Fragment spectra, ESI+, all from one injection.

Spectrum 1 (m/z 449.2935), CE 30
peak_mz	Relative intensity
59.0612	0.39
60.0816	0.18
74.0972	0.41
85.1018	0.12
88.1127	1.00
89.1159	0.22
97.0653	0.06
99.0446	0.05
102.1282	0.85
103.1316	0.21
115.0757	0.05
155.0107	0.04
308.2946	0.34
Fragments with one fitting formula: 102.1282 C6H16N+, 97.0653 C6H9O+, 88.1127 C5H14N+, 85.1018 C6H13+, 74.0972 C4H12N+. Candidate ion formulas, none certain: C26H42ClN2O2+, score 0.08. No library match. It comes off at 4.5 min.

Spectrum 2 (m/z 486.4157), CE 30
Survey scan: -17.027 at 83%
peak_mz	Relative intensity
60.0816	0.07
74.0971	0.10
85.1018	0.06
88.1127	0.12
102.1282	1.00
Fragments with one fitting formula: 102.1282 C6H16N+, 88.1127 C5H14N+, 85.1018 C6H13+, 74.0971 C4H12N+. Candidate ion formulas, none certain: C28H56NO5+, score 0.89. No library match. It comes off at 4.5 min.

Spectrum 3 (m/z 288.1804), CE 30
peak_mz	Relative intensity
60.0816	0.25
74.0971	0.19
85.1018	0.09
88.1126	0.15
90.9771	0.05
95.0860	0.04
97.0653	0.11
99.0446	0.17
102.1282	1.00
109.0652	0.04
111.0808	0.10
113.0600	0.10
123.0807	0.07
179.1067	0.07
Best ion formula, uncertain: C14H26NO5+. The spectrum may be mixed. It comes off at 4.7 min.
Peak formulas, by exact mass: 85.1018 = C6H13+; 95.0860 = C7H11+; 97.0653 = C6H9O+; 99.0446 = C5H7O2+; 109.0652 = C7H9O+; 111.0808 = C7H11O+; 113.0600 = C6H9O2+; 123.0807 = C8H11O+; 179.1067 = C11H15O2+

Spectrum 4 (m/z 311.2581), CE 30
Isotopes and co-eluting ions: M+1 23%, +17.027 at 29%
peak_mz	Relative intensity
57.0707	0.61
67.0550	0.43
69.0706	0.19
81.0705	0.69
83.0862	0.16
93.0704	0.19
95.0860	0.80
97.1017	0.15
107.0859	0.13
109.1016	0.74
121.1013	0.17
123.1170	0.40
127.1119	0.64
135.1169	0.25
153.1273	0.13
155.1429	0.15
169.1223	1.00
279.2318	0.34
Likely the lipid FA 18:2;O methyl ester (C19H34O3, [M+H]+). It comes off at 4.7 min.
Peak formulas, by exact mass: 57.0707 = C4H9+; 67.0550 = C5H7+; 69.0706 = C5H9+; 81.0705 = C6H9+; 83.0862 = C6H11+; 93.0704 = C7H9+; 95.0860 = C7H11+; 97.1017 = C7H13+; 107.0859 = C8H11+; 109.1016 = C8H13+; 121.1013 = C9H13+; 123.1170 = C9H15+; 127.1119 = C8H15O+; 135.1169 = C10H15+; 153.1273 = C10H17O+; 155.1429 = C10H19O+; 169.1223 = C10H17O2+; 279.2318 = C18H31O2+ (loss of CH4O)

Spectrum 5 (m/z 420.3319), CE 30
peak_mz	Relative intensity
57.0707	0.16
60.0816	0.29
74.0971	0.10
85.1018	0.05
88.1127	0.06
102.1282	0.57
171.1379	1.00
Best ion formula, uncertain: C22H46NO6+. The spectrum may be mixed. It comes off at 4.9 min.
Peak formulas, by exact mass: 57.0707 = C4H9+; 85.1018 = C6H13+; 171.1379 = C10H19O2+

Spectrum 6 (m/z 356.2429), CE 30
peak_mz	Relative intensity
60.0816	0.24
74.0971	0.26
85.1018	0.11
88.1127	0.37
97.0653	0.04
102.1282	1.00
Best ion formula, uncertain: C19H34NO5+. The spectrum may be mixed. It comes off at 4.9 min.
Candidates for C19H30O5 [M+NH4]+, with the chance of each: Dodecyl gallate, CCCCCCCCCCCCOC(=O)c1cc(O)c(O)c(O)c1: 0.18; not listed: 0.82
Peak formulas, by exact mass: 60.0816 = C3H10N+; 74.0971 = C4H12N+; 85.1018 = C6H13+; 88.1127 = C5H14N+; 97.0653 = C6H9O+; 102.1282 = C6H16N+

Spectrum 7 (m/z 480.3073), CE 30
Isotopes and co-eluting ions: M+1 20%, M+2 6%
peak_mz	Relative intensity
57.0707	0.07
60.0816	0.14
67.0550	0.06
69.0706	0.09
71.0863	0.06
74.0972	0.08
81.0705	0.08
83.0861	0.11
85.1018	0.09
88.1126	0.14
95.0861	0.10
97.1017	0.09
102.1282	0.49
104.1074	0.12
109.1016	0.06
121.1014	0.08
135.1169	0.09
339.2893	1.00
Best ion formula, uncertain: C23H47NO7P+. Likely class: Glycerophospholipids. It comes off at 4.9 min.
Peak formulas, by exact mass: 57.0707 = C4H9+; 60.0816 = C3H10N+; 67.0550 = C5H7+; 69.0706 = C5H9+; 71.0863 = C5H11+; 74.0972 = C4H12N+; 81.0705 = C6H9+; 83.0861 = C6H11+; 85.1018 = C6H13+; 88.1126 = C5H14N+; 95.0861 = C7H11+; 97.1017 = C7H13+; 102.1282 = C6H16N+; 104.1074 = C5H14NO+; 109.1016 = C8H13+; 121.1014 = C9H13+; 135.1169 = C10H15+; 339.2893 = C21H39O3+

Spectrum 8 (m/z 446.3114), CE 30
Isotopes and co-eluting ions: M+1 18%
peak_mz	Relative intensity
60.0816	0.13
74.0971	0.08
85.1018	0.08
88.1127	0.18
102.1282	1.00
Candidate ion formulas, none certain: C23H44NO7+, score 0.89. If right, neutral C23H43NO7, [M+H]+. Assuming C23H44NO7+: fragment formulas: 102.1282 C6H16N+, 88.1127 C5H14N+, 85.1018 C6H13+, 74.0971 C4H12N+, 60.0816 C3H10N+. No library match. It comes off at 5.0 min.

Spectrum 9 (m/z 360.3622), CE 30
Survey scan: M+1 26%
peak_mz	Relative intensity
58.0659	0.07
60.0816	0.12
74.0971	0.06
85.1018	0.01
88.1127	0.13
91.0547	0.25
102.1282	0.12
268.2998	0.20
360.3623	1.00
[M]+ of C25H46N; probably Cetalkonium, CCCCCCCCCCCCCCCC[N+](C)(C)Cc1ccccc1 or a near isomer. Likely class: Benzene and substituted derivatives. It comes off at 5.0 min.
Candidates for C25H46N [M]+, with the chance of each: Cetalkonium, CCCCCCCCCCCCCCCC[N+](C)(C)Cc1ccccc1: 0.89; not listed: 0.11
Peak formulas, by exact mass: 58.0659 = C3H8N+; 60.0816 = C3H10N+; 74.0971 = C4H12N+; 85.1018 = C6H13+; 88.1127 = C5H14N+; 91.0547 = C7H7+; 102.1282 = C6H16N+; 268.2998 = C18H38N+ (loss of C7H8); 360.3623 = precursor

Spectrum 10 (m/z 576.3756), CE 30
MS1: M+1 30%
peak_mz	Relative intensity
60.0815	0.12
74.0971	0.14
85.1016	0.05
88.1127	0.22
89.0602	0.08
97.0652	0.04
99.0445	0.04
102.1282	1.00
Candidate ion formulas, none certain: C29H54NO10+, score 0.51. Assuming C29H54NO10+: peaks explained: 99.0445 C5H7O2+, 97.0652 C6H9O+, 89.0602 C4H9O2+, 85.1016 C6H13+. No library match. It comes off at 5.0 min.

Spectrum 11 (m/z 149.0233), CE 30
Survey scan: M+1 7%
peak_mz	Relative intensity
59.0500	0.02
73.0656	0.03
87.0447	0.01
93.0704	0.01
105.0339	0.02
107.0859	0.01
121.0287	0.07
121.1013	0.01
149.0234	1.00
Composition C8H5O3+; not identified further. A better scan would help confirm this. It comes off at 5.1 min.

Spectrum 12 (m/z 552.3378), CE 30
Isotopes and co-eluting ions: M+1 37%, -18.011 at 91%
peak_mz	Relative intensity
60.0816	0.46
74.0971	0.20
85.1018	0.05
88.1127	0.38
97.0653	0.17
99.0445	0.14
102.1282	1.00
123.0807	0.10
Fragments with one fitting formula: 123.0807 C8H11O+, 102.1282 C6H16N+, 99.0445 C5H7O2+, 97.0653 C6H9O+, 88.1127 C5H14N+, 85.1018 C6H13+, 74.0971 C4H12N+. No formula scored well. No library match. It comes off at 5.1 min.

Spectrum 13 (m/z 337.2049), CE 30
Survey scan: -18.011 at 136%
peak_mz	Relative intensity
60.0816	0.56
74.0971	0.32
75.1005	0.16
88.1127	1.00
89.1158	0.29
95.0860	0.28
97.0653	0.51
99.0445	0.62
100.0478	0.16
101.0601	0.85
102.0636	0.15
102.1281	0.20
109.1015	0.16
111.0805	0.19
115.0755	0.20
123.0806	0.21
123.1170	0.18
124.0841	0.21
Fragments with one fitting formula: 123.1170 C9H15+, 123.0806 C8H11O+, 115.0755 C6H11O2+, 111.0805 C7H11O+, 109.1015 C8H13+, 102.1281 C6H16N+, 101.0601 C5H9O2+, 99.0445 C5H7O2+, 97.0653 C6H9O+, 95.0860 C7H11+, 88.1127 C5H14N+, 74.0971 C4H12N+. No formula scored well. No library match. It comes off at 5.1 min.

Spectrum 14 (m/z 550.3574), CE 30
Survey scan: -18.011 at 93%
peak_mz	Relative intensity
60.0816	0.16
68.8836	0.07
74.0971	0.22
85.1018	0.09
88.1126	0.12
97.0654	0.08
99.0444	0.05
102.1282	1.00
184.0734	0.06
Fragments with one fitting formula: 102.1282 C6H16N+, 99.0444 C5H7O2+, 97.0654 C6H9O+, 88.1126 C5H14N+, 85.1018 C6H13+, 74.0971 C4H12N+. Candidate ion formulas, none certain: C27H52NO10+, score 0.25. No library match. It comes off at 5.1 min.

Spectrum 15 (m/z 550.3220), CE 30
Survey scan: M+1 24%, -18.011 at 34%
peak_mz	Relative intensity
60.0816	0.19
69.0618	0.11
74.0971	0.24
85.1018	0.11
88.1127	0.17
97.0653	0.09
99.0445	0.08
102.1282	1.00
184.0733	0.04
Candidate ion formulas, none certain: C26H48NO11+, score 0.79. Assuming C26H48NO11+: fragment formulas: 99.0445 C5H7O2+, 97.0653 C6H9O+, 85.1018 C6H13+. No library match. It comes off at 5.2 min.

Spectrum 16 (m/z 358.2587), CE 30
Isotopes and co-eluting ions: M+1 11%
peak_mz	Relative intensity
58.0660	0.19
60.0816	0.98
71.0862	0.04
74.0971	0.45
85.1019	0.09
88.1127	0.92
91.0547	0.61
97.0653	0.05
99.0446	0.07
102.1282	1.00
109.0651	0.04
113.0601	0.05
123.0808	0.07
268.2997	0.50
Best ion formula, uncertain: C19H36NO5+. It comes off at 5.3 min.
Peak formulas, by exact mass: 58.0660 = C3H8N+; 60.0816 = C3H10N+; 71.0862 = C5H11+; 74.0971 = C4H12N+; 85.1019 = C6H13+; 88.1127 = C5H14N+; 91.0547 = C7H7+; 97.0653 = C6H9O+; 99.0446 = C5H7O2+; 102.1282 = C6H16N+; 109.0651 = C7H9O+; 113.0601 = C6H9O2+; 123.0808 = C8H11O+

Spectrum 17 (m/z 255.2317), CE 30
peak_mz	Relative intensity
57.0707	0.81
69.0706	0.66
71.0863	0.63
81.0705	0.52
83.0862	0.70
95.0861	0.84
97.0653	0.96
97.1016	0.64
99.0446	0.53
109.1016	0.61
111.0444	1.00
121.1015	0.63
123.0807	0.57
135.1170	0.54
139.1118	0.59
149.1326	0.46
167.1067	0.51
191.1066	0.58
Composition C16H31O2+; not identified further. Likely class: Fatty Acyls. The spectrum may be mixed. It comes off at 5.3 min.
Peak formulas, by exact mass: 57.0707 = C4H9+; 69.0706 = C5H9+; 71.0863 = C5H11+; 81.0705 = C6H9+; 83.0862 = C6H11+; 95.0861 = C7H11+; 97.0653 = C6H9O+; 97.1016 = C7H13+; 99.0446 = C5H7O2+; 109.1016 = C8H13+; 121.1015 = C9H13+; 123.0807 = C8H11O+; 135.1170 = C10H15+; 139.1118 = C9H15O+

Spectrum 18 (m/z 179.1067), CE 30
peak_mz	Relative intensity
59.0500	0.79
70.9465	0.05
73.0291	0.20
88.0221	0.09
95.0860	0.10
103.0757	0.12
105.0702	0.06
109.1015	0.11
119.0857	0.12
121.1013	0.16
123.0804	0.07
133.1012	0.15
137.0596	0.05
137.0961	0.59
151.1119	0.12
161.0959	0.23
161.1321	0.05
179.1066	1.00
Likely formula C11H14O2 ([M+H]+, ion C11H15O2+). It comes off at 5.3 min.
Peak formulas, by exact mass: 59.0500 = C3H7O+; 73.0291 = C3H5O2+; 95.0860 = C7H11+ (loss of C4H4O2); 103.0757 = C5H11O2+ (loss of C6H4); 105.0702 = C8H9+ (loss of C3H6O2); 109.1015 = C8H13+ (loss of C3H2O2); 119.0857 = C9H11+ (loss of C2H4O2); 121.1013 = C9H13+ (loss of C2H2O2); 123.0804 = C8H11O+ (loss of C3H4O); 133.1012 = C10H13+ (loss of CH2O2); 137.0596 = C8H9O2+ (loss of C3H6); 137.0961 = C9H13O+ (loss of C2H2O); 151.1119 = C10H15O+ (loss of CO); 161.0959 = C11H13O+ (loss of H2O); 179.1066 = precursor

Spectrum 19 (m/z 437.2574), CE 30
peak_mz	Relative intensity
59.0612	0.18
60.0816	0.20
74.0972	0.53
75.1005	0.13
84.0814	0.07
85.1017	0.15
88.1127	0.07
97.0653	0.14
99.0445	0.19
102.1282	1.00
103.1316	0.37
Fragments with one fitting formula: 102.1282 C6H16N+, 99.0445 C5H7O2+, 97.0653 C6H9O+, 88.1127 C5H14N+, 85.1017 C6H13+, 84.0814 C5H10N+, 74.0972 C4H12N+. No formula scored well. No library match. It comes off at 5.4 min.

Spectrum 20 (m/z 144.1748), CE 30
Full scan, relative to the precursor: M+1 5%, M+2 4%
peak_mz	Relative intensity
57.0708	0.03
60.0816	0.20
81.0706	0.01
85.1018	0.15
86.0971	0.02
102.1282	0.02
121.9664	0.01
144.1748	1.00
Best ion formula, uncertain: C9H22N+. The call may need more than this one scan. It comes off at 5.4 min.
Peak formulas, by exact mass: 57.0708 = C4H9+ (loss of C5H13N); 60.0816 = C3H10N+ (loss of C6H12); 85.1018 = C6H13+ (loss of C3H9N); 86.0971 = C5H12N+ (loss of C4H10); 102.1282 = C6H16N+ (loss of C3H6); 144.1748 = precursor

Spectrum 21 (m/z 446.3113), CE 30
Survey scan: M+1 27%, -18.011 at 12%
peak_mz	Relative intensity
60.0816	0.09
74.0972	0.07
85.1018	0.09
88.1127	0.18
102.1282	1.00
Candidate ion formulas, none certain: C23H44NO7+, score 0.87. Assuming C23H44NO7+: assigned ions: 102.1282 C6H16N+, 88.1127 C5H14N+, 85.1018 C6H13+, 74.0972 C4H12N+, 60.0816 C3H10N+. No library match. It comes off at 5.5 min.

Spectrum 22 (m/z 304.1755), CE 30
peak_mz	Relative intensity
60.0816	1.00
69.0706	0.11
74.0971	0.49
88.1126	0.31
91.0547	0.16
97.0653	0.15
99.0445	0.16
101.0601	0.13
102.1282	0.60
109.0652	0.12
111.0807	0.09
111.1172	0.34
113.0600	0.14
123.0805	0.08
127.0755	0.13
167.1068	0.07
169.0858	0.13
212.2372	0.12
Best ion formula, uncertain: C14H26NO6+. The spectrum may be mixed. It comes off at 5.6 min.
Peak formulas, by exact mass: 69.0706 = C5H9+; 91.0547 = C7H7+; 97.0653 = C6H9O+; 99.0445 = C5H7O2+; 101.0601 = C5H9O2+; 109.0652 = C7H9O+; 111.0807 = C7H11O+; 111.1172 = C8H15+; 113.0600 = C6H9O2+; 123.0805 = C8H11O+; 127.0755 = C7H11O2+; 167.1068 = C10H15O2+; 169.0858 = C9H13O3+

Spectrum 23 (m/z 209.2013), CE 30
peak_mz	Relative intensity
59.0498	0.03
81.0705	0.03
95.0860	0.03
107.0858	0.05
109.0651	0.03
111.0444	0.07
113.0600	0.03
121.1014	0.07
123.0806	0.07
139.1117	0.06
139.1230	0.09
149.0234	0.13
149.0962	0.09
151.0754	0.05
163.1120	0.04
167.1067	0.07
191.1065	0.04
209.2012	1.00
Best ion formula, uncertain: C13H25N2+. The call may need more than this one scan. It comes off at 5.6 min.

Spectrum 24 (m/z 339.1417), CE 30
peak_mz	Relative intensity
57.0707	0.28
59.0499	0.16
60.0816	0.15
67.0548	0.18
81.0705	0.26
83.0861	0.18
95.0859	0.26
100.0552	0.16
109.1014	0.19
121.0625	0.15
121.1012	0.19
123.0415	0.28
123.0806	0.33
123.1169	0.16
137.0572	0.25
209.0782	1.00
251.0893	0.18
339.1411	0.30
Best ion formula, uncertain: C15H24NaO7+. It comes off at 5.6 min.
Peak formulas, by exact mass: 57.0707 = C4H9+; 59.0499 = C3H7O+; 67.0548 = C5H7+; 81.0705 = C6H9+; 83.0861 = C6H11+; 95.0859 = C7H11+; 109.1014 = C8H13+; 121.0625 = C6H10NaO+; 121.1012 = C9H13+; 123.0415 = C5H8NaO2+; 123.0806 = C8H11O+; 123.1169 = C9H15+; 137.0572 = C6H10NaO2+; 209.0782 = C9H14NaO4+; 251.0893 = C11H16NaO5+ (loss of C4H8O2); 339.1411 = precursor

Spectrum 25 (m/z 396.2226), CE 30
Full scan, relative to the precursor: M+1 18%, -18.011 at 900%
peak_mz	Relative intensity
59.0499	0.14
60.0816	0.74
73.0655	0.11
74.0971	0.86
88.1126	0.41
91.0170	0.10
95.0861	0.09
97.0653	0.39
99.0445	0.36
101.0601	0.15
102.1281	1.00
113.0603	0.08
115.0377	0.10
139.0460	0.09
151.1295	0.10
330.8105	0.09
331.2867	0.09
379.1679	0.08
Best ion formula, uncertain: C17H34NO9+. It comes off at 5.6 min.
Peak formulas, by exact mass: 59.0499 = C3H7O+; 73.0655 = C4H9O+; 95.0861 = C7H11+; 97.0653 = C6H9O+; 99.0445 = C5H7O2+; 101.0601 = C5H9O2+; 113.0603 = C6H9O2+

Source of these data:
Organism: Homo sapiens
Mass spectrometer: Thermo Q Exactive Orbitrap
Extract: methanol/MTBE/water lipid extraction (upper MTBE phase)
Strain: MiaPaCa-2
Material: pancreatic cancer cells
This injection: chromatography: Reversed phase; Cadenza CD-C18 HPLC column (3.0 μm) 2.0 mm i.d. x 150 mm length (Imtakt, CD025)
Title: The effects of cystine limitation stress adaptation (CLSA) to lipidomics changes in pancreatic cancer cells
